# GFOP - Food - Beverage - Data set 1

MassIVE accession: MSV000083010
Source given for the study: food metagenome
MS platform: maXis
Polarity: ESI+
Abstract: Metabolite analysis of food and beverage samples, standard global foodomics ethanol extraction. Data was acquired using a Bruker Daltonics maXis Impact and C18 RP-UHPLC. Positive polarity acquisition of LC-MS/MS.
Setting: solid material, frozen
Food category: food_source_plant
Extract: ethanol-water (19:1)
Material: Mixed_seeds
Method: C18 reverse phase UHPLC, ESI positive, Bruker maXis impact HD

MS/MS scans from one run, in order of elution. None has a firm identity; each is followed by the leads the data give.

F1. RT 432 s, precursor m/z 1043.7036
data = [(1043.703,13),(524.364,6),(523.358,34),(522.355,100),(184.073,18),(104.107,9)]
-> Ion formula C52H105N2O14P2+; adduct and structure open. Some main peaks are unassigned, so the spectrum may be mixed.

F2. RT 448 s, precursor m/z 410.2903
data = [(313.277,5),(263.236,5,"C18H31O+"),(155.005,5),(148.060,75,"C5H10NO4+"),(133.101,5,"C10H13+"),(131.052,5),(130.049,100,"C5H8NO3+"),(123.117,6,"C9H15+"),(109.102,5,"C8H13+"),(102.055,29,"C4H8NO2+"),(95.086,9,"C7H11+"),(93.072,5),(84.045,31,"C4H6NO+"),(81.069,4,"C6H9+")]
-> Ion C23H40NO5+, likely [M+H]+ of C23H39NO5; structure open. Likely class: Carboxylic acids and derivatives.

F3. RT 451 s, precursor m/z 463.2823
data = [(461.206,13),(338.277,29),(337.274,100,"C21H37O3+"),(263.233,5),(201.052,11,"C5H14O6P+"),(184.044,9),(183.041,58,"C5H12O5P+"),(155.010,87,"C3H8O5P+"),(127.016,37,"C2H8O4P+"),(121.101,6,"C9H13+"),(109.102,8),(98.984,43,"H4O4P+"),(95.085,5,"C7H11+"),(93.072,8)]
-> Tentatively CCCCCC=CCC=CCCCCCCCC(=O)OCC(O)COP(=O)(O)OCC or a related isomer (C23H43O7P, [M+H]+). Likely class: Glycerophospholipids.
Possible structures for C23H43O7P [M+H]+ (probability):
CCCCCC=CCC=CCCCCCCCC(=O)OCC(O)COP(=O)(O)OCC (0.41)
CCCCCC=CCC=CCCCCCCCC(=O)OC(CO)COP(=O)(O)OCC (in silico) (0.05)
something else (0.54)

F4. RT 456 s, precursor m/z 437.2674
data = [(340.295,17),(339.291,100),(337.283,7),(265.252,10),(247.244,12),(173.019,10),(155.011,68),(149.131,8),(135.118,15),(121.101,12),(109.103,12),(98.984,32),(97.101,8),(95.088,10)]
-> Ion formula probably C21H42O7P+. This scan alone may not settle the call.

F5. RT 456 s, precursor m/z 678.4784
data = [(678.478,50,"precursor"),(662.455,19),(661.455,58,"C35H65O11+ (NH3 lost)"),(292.233,28),(291.231,100,"C19H31O2+"),(273.219,16),(248.214,14,"C17H28O+•"),(247.205,77,"C17H27O+"),(184.074,15),(177.112,44,"C8H17O4+"),(165.091,33,"C10H13O2+"),(133.084,85),(121.065,19,"C8H9O+"),(89.060,18,"C4H9O2+")]
-> Tentatively CCCCCCCCCc1ccc(OCCOCCOCCOCCOCCOCCOCCOCCOCCOCCO)cc1 or a related isomer (C35H64O11, [M+NH4]+).
Possible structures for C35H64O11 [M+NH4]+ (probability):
CCCCCCCCCc1ccc(OCCOCCOCCOCCOCCOCCOCCOCCOCCOCCO)cc1 (0.27)
CCCCCCC(C)(C)c1ccc(OCCOCCOCCOCCOCCOCCOCCOCCOCCOCCO)cc1 (0.16)
CC(C)CC(C)CC(C)c1ccc(OCCOCCOCCOCCOCCOCCOCCOCCOCCOCCO)cc1 (0.04)
something else (0.53)

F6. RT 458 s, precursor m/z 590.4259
data = [(590.428,17,"precursor"),(574.399,11),(573.398,25,"C31H57O9+ (NH3 lost)"),(447.258,21,"C22H39O9+"),(292.235,28),(291.232,100,"C19H31O2+"),(247.205,87,"C17H27O+"),(209.112,11),(177.112,39),(165.091,33,"C10H13O2+"),(147.079,18),(133.086,67),(121.064,34),(89.060,30)]
-> Tentatively CCCCCCCCCc1ccc(OCCOCCOCCOCCOCCOCCOCCOCCO)cc1 or a related isomer (C31H56O9, [M+NH4]+). Likely class: Benzene and substituted derivatives.
Possible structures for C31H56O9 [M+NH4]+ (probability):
CCCCCCC(C)(C)c1ccc(OCCOCCOCCOCCOCCOCCOCCOCCO)cc1 (0.19)
CCCCCCCCCc1ccc(OCCOCCOCCOCCOCCOCCOCCOCCO)cc1 (0.19)
something else (0.62)

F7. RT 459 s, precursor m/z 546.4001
data = [(529.374,22,"C29H53O8+ (NH3 lost)"),(487.278,41),(403.234,22,"C20H35O8+"),(291.233,67),(248.209,20),(247.205,100,"C17H27O+"),(209.114,25),(184.073,23,"C9H12O4+•"),(177.111,26),(165.092,38),(146.980,15),(133.085,65),(121.065,31,"C8H9O+"),(89.061,30)]
-> Tentatively CCCCCCCCCc1ccc(OCCOCCOCCOCCOCCOCCOCCO)cc1 or a related isomer (C29H52O8, [M+NH4]+).
Possible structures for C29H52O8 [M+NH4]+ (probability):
CCCCCCCCCc1ccc(OCCOCCOCCOCCOCCOCCOCCO)cc1 (0.24)
CCCCCCC(C)(C)c1ccc(OCCOCCOCCOCCOCCOCCOCCO)cc1 (0.21)
CCCCCCCCCc1ccccc1OCCOCCOCCOCCOCCOCCOCCO (0.04)
something else (0.51)

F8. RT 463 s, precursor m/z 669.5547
data = [(347.275,24),(346.271,100,"C20H37NNaO2+"),(184.073,24,"C10H11NNaO+")]
-> Ion formula probably C40H74N2NaO4+.

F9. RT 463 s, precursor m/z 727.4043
data = [(469.383,5),(468.376,24),(467.373,100,"C28H51O5+"),(375.253,6,"C23H35O4+"),(346.270,4),(313.273,8,"C19H37O3+"),(239.240,8),(229.143,4,"C12H21O4+"),(184.072,16,"C9H12O4+•"),(173.117,6,"C9H17O3+"),(155.106,10,"C9H15O2+"),(109.101,11,"C8H13+")]
-> Probably PI 25:1;O, C34H63O14P, as [M+H]+.

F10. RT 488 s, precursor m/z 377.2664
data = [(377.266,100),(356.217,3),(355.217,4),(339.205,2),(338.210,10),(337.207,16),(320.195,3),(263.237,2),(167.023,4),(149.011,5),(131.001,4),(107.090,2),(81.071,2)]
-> Ion formula C21H38NaO4+; adduct and structure open. This ion alone may not settle the call.

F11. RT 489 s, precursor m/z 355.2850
data = [(337.275,29,"C21H37O3+ (H2O lost)"),(263.236,100,"C18H31O+ (C3H8O3 lost)"),(245.227,71,"C18H29+"),(161.132,30,"C12H17+"),(147.116,40,"C11H15+"),(135.117,28,"C10H15+"),(133.102,47,"C10H13+"),(123.118,42),(121.101,49,"C9H13+"),(109.101,83,"C8H13+"),(107.085,31,"C8H11+"),(95.086,100,"C7H11+"),(93.070,29,"C7H9+"),(81.071,42)]
-> Ion C21H39O4+, likely [M+H]+ of C21H38O4; structure open.

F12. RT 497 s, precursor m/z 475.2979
data = [(419.232,8,"C24H36O4P+ (C4H8 lost)"),(365.184,5),(364.175,28),(363.171,89,"C20H28O4P+"),(308.113,21),(307.110,100,"C16H20O4P+"),(252.049,15),(251.047,88,"C12H12O4P+"),(184.068,5),(174.059,4),(147.117,6,"C11H15+"),(146.058,4),(119.086,4)]
-> Ion C28H44O4P+, likely [M+H]+ of C28H43O4P; structure open. Likely class: Organic phosphoric acids and derivatives.
Possible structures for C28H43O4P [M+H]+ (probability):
bis(2,4-ditert-butylphenyl) hydrogen phosphate, CC(C)(C)c1ccc(OP(=O)(O)Oc2ccc(C(C)(C)C)cc2C(C)(C)C)c(C(C)(C)C)c1 (0.30)
bis(2,6-ditert-butylphenyl) hydrogen phosphate, CC(C)(C)c1cccc(C(C)(C)C)c1OP(=O)(O)Oc1c(C(C)(C)C)cccc1C(C)(C)C (0.07)
CC(C)(C)CC(C)(C)c1ccc(OP(=O)(O)Oc2ccc(C(C)(C)CC(C)(C)C)cc2)cc1 (0.04)
bis(3,5-ditert-butylphenyl) hydrogen phosphate, CC(C)(C)c1cc(OP(=O)(O)Oc2cc(C(C)(C)C)cc(C(C)(C)C)c2)cc(C(C)(C)C)c1 (0.03)
something else (0.56)

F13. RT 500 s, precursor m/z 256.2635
data = [(256.263,100,"precursor"),(144.137,2),(116.109,3),(102.091,7,"C5H12NO+"),(88.075,11,"C4H10NO+")]
-> Likely Palmitamide, CCCCCCCCCCCCCCCC(N)=O or a close isomer (C16H33NO, [M+H]+). Likely class: Fatty Acyls.
Possible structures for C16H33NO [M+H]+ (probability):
Palmitamide, CCCCCCCCCCCCCCCC(N)=O (0.76)
something else (0.24)

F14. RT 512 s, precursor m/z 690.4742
data = [(690.469,11,"precursor"),(575.501,5),(185.076,12),(184.073,100,"C5H15NO4P+"),(124.997,3),(86.095,3)]
-> A weak lead: PC 28:2;O, C36H68NO9P, [M+H]+. This scan alone may not settle the call.

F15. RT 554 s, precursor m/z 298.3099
data = [(298.311,100,"precursor"),(256.264,16,"C16H34NO+ (C3H6 lost)"),(116.107,4,"C6H14NO+")]
-> Ion C19H40NO+, likely [M+H]+ of C19H39NO; structure open.

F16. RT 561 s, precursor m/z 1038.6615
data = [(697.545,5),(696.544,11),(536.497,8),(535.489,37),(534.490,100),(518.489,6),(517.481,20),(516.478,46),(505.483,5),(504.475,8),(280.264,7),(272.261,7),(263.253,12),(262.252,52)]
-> Ion C52H96NO19+, likely [M+H]+ of C52H95NO19; structure open. Some main peaks are unassigned, so the spectrum may be mixed.

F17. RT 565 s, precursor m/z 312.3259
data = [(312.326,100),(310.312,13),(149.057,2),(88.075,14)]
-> Ion formula C20H42NO+; adduct and structure open.

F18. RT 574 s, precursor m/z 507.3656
data = [(507.367,100,"precursor"),(431.391,8),(313.273,11,"C19H37O3+"),(195.100,8,"C9H16NaO3+"),(151.074,10,"C9H11O2+"),(137.063,5)]
-> Ion formula probably C28H52NaO6+.

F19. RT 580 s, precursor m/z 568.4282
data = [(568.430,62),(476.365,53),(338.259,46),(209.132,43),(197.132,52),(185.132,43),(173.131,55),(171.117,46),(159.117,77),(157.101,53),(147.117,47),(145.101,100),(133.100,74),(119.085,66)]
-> By mass alone: 173.131 C13H17+, 171.117 C13H15+, 159.117 C12H15+, 157.101 C12H13+, 147.117 C11H15+, 145.101 C11H13+, 133.100 C10H13+, 119.085 C9H11+. Formula: undetermined. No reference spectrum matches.

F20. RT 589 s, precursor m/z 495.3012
data = [(495.301,100,"precursor"),(492.438,8),(475.432,7),(474.442,7),(433.402,7),(432.389,22),(431.387,32),(363.199,5),(152.079,7),(151.075,75,"C9H11O2+")]
-> Likely Cc1ccc(-c2ccc3c(c2)C=C(C(=O)Nc2ccc(C[N+](C)(C)C4CCOCC4)cc2)CCC3)cc1 (C33H39N2O2, [M]+). This scan alone may not settle the call.
Possible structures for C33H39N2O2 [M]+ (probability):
Cc1ccc(-c2ccc3c(c2)C=C(C(=O)Nc2ccc(C[N+](C)(C)C4CCOCC4)cc2)CCC3)cc1 (0.72)
something else (0.28)

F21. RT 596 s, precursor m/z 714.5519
data = [(696.542,7,"C40H74NO8+ (H2O lost)"),(535.492,6),(534.488,17,"C34H64NO3+"),(518.492,6,"C34H64NO2+"),(517.481,8),(516.478,22,"C34H62NO2+"),(504.478,5,"C33H62NO2+"),(280.263,15,"C18H34NO+"),(272.258,6,"C16H34NO2+"),(263.256,21),(262.253,100,"C18H32N+"),(250.252,11,"C17H32N+"),(245.226,4),(233.226,4)]
-> A weak lead: HexCer 34:2;O3, C40H75NO9, [M+H]+.

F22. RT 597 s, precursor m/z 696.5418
data = [(696.535,7,"precursor"),(603.535,8,"C39H71O4+ (CH3NO4 lost)"),(601.517,10,"C39H69O4+ (CH5NO4 lost)"),(600.503,11),(599.505,25,"C39H67O4+ (CH7NO4 lost)"),(597.485,21,"C39H65O4+ (CH9NO4 lost)"),(518.492,8,"C34H64NO2+"),(517.481,9,"C31H65O5+"),(516.481,26),(280.265,16),(263.254,22),(262.253,100,"C18H32N+"),(250.254,15,"C17H32N+"),(245.226,12,"C18H29+")]
-> A weak lead: HexCer 34:3;O2, C40H73NO8, [M+H]+.

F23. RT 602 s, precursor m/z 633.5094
data = [(633.506,5,"precursor"),(432.393,28),(431.389,100,"C29H51O2+"),(353.266,5),(337.271,9),(279.230,6),(261.224,9),(188.069,6),(177.054,4),(163.148,4,"C12H19+"),(152.080,7),(151.075,61,"C9H11O2+"),(137.133,4),(133.100,4)]
-> Ion formula probably C39H69O6+.

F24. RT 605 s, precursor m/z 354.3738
data = [(354.373,100,"precursor"),(285.298,12),(284.295,34,"C18H38NO+ (C5H10 lost)"),(130.123,2,"C7H16NO+"),(88.077,1)]
-> Tentatively N-(3-methylbutyl)octadecanamide, CCCCCCCCCCCCCCCCCC(=O)NCCC(C)C or a related isomer (C23H47NO, [M+H]+). Likely class: Fatty Acyls.
Possible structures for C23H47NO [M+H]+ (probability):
N-hexadecylheptanamide, CCCCCCCCCCCCCCCCNC(=O)CCCCCC (0.12)
amylamine-C18:0, CCCCCCCCCCCCCCCCCC(=O)NCCCCC (0.11)
N-(3-methylbutyl)octadecanamide, CCCCCCCCCCCCCCCCCC(=O)NCCC(C)C (0.04)
something else (0.73)

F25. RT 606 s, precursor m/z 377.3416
data = [(377.342,100,"precursor"),(124.053,2),(123.045,1,"C7H7O2+"),(121.040,1),(112.046,2),(111.044,24,"C6H7O2+"),(85.101,5,"C6H13+"),(71.086,3,"C5H11+")]
-> Likely 5-Nonadecylresorcinol, CCCCCCCCCCCCCCCCCCCc1cc(O)cc(O)c1 or a close isomer (C25H44O2, [M+H]+). Likely class: Phenols.
Possible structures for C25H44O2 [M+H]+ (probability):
5-Nonadecylresorcinol, CCCCCCCCCCCCCCCCCCCc1cc(O)cc(O)c1 (0.75)
something else (0.25)

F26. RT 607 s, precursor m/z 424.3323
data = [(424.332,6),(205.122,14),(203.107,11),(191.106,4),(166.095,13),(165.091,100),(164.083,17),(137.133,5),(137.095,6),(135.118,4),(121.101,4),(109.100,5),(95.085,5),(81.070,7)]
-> By mass alone: 109.100 C8H13+, 95.085 C7H11+, 81.070 C6H9+. Formula: undetermined. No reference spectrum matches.

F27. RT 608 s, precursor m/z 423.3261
data = [(205.122,17,"C13H17O2+"),(203.107,13,"C13H15O2+"),(191.105,4),(166.093,10),(165.091,100,"C10H13O2+"),(164.083,21,"C10H12O2+•"),(149.131,6),(137.097,6,"C9H13O+"),(135.115,5),(121.100,5),(109.101,5,"C8H13+"),(107.087,5),(95.085,10,"C7H11+"),(81.070,11,"C6H9+")]
-> Ion formula probably C29H43O2+. Likely class: Prenol lipids.
Possible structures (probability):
Vatiquinone, CC(C)=CCCC(C)=CCCC(C)=CCCC(C)(O)CCC1=C(C)C(=O)C(C)=C(C)C1=O as [M+H-H2O]+ (0.07)
CC(C=CC1C(C)CCCC1(C)C)=CC=CC1(C)CCc2c(C)c(O)c(C)c(C)c2O1 as [M+H]+ (0.06)
CC(C)=CCCC(C)=CCCC(C)=CC=CC1(C)CCc2c(C)c(O)c(C)c(C)c2O1 as [M+H]+ (in silico) (0.04)
something else (0.83)

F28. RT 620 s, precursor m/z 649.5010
data = [(649.501,100,"precursor"),(647.483,8),(646.512,1),(646.476,1),(445.400,1,"C28H54NaO2+"),(393.262,5,"C21H38NaO5+"),(339.296,1),(338.237,2),(337.236,10),(205.097,1),(188.070,2),(137.059,2,"C8H9O2+")]
-> Ion formula probably C37H70NaO7+.

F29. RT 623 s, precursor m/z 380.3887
data = [(380.389,100,"precursor"),(352.397,3),(157.139,2),(156.137,26,"C9H18NO+"),(128.141,3),(72.044,3,"C3H6NO+")]
-> Ion formula C25H50NO+; adduct and structure open. This scan alone may not settle the call.
